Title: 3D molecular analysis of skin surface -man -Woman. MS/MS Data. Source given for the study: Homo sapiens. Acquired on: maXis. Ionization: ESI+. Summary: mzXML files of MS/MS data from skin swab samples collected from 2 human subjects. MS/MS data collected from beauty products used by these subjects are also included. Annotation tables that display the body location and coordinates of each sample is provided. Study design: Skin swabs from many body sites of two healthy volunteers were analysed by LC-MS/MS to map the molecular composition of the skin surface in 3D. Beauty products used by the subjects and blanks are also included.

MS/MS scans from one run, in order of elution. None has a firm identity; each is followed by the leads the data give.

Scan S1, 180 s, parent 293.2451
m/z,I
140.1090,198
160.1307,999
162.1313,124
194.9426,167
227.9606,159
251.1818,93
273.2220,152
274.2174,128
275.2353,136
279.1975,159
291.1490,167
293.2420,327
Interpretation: Ion formula probably C14H33N2O4+. Much of the strong signal is not assigned to this ion.

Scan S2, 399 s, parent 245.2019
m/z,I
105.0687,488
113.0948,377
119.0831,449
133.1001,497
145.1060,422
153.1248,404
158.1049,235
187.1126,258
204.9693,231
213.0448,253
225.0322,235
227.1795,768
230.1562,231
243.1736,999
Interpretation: Ion formula probably C16H25N2+. Much of the strong signal is not assigned to this ion.

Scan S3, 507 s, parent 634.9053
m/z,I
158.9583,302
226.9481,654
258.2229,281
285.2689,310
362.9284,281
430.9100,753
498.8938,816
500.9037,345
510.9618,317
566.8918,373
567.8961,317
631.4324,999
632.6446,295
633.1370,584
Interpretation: Reads as inorganic or metal-containing ion. Confidence 0.65.

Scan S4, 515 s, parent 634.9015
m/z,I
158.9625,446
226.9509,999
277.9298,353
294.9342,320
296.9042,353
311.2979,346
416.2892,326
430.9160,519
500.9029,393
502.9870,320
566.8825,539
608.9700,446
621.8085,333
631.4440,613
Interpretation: Reads as inorganic or metal-containing ion. Confidence 0.65.

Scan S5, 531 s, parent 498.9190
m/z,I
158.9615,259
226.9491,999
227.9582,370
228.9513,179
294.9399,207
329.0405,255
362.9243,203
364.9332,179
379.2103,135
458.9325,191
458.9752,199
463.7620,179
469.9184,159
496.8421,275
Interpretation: Reads as inorganic or metal-containing ion. Confidence 0.65.

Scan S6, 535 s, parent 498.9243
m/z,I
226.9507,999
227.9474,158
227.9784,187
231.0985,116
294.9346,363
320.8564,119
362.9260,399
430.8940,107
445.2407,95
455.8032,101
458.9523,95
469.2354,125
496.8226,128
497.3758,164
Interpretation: Reads as inorganic or metal-containing ion. Confidence 0.65.

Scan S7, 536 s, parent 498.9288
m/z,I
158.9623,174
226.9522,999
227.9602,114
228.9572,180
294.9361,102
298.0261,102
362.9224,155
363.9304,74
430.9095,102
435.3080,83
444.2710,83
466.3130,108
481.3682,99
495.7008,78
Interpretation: Reads as inorganic or metal-containing ion. Confidence 0.65.

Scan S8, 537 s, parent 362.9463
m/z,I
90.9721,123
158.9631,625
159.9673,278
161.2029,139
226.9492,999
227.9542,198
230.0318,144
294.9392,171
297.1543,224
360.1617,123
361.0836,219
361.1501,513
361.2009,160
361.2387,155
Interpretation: Reads as inorganic or metal-containing ion. Confidence 0.80.

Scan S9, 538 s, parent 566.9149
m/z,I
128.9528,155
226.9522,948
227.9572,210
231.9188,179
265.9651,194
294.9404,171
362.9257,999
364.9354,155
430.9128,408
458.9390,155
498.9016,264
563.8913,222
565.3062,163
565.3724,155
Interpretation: Reads as inorganic or metal-containing ion. Confidence 0.65.

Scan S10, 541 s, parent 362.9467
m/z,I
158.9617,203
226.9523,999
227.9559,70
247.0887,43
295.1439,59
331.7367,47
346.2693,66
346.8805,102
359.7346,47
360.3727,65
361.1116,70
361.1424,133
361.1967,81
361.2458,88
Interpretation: Reads as inorganic or metal-containing ion. Confidence 0.80.

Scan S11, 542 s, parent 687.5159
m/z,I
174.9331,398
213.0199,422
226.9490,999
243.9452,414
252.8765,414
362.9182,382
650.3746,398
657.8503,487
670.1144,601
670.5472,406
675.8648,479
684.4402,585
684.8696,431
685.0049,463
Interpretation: Reads as inorganic or metal-containing ion. Confidence 0.65.

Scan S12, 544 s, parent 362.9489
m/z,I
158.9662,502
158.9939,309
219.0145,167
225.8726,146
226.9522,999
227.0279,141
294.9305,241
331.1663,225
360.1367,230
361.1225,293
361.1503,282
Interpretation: Reads as inorganic or metal-containing ion. A better scan would help confirm this. Confidence 0.78.

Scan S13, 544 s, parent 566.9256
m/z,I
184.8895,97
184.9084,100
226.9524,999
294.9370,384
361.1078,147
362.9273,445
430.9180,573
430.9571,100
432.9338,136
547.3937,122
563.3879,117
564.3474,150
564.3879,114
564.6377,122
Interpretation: Reads as inorganic or metal-containing ion. Confidence 0.65.

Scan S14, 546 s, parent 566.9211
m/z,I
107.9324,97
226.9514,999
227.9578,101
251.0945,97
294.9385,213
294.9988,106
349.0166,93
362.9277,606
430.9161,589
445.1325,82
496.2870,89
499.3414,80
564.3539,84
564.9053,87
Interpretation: Reads as inorganic or metal-containing ion. Confidence 0.65.

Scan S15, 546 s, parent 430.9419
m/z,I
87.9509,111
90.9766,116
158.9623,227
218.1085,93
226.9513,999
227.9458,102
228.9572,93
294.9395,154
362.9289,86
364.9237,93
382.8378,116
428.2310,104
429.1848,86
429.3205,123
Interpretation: Reads as inorganic or metal-containing ion. Confidence 0.80.

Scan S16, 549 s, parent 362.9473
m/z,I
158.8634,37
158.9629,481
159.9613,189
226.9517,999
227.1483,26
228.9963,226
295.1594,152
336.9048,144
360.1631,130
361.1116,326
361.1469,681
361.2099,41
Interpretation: Reads as inorganic or metal-containing ion. Confidence 0.80.

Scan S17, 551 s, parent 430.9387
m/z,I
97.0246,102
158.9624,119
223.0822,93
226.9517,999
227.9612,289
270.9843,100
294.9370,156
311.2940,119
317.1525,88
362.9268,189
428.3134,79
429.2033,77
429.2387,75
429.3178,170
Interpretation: Reads as inorganic or metal-containing ion. A better scan would help confirm this. Confidence 0.78.

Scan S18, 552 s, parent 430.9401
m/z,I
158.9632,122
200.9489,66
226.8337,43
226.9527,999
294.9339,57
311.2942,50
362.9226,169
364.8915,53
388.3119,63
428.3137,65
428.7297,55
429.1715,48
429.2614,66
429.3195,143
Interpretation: Reads as inorganic or metal-containing ion. Confidence 0.80.

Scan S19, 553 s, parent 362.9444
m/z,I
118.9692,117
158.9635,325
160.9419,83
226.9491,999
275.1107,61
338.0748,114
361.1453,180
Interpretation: Reads as inorganic or metal-containing ion. Confidence 0.80.

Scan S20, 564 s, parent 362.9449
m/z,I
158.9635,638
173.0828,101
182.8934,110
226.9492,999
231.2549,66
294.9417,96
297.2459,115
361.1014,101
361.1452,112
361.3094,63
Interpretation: Reads as inorganic or metal-containing ion. Confidence 0.80.

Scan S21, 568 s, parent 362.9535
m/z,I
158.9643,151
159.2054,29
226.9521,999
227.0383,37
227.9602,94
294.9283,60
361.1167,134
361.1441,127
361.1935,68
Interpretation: Reads as inorganic or metal-containing ion. Confidence 0.80.

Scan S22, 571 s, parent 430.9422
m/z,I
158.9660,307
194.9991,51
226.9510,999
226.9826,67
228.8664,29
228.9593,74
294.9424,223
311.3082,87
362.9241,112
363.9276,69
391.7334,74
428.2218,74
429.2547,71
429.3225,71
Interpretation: Reads as inorganic or metal-containing ion. Confidence 0.80.

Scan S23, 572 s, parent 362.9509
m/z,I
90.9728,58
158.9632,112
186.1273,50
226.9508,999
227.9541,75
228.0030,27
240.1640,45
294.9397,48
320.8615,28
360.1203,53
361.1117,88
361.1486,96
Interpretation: Reads as inorganic or metal-containing ion. Confidence 0.80.

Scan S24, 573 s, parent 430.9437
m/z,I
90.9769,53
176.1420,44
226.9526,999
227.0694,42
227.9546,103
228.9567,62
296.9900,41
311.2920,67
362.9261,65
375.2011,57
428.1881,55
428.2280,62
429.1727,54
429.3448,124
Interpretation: Reads as inorganic or metal-containing ion. A better scan would help confirm this. Confidence 0.78.

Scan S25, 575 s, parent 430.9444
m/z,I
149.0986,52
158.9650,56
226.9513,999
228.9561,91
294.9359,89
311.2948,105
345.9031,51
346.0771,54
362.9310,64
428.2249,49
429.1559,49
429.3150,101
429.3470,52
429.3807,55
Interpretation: Reads as inorganic or metal-containing ion. Confidence 0.80.

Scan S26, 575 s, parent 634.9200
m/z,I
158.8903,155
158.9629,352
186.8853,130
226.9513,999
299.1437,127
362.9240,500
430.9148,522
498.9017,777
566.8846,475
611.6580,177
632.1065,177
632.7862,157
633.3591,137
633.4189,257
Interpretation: Reads as inorganic or metal-containing ion. Confidence 0.65.

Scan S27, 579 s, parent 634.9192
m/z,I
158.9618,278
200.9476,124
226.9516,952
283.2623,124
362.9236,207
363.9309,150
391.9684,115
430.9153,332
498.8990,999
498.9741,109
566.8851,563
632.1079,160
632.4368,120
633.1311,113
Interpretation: Reads as inorganic or metal-containing ion. Confidence 0.65.

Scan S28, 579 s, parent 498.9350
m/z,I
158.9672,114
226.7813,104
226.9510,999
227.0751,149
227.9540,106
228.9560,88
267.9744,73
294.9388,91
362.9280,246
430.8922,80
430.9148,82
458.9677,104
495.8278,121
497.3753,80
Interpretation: Reads as inorganic or metal-containing ion. Confidence 0.65.

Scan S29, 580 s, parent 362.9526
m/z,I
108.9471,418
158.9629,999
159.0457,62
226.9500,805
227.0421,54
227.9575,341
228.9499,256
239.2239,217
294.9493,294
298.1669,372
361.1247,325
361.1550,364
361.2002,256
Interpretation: Reads as inorganic or metal-containing ion. A better scan would help confirm this. Confidence 0.78.
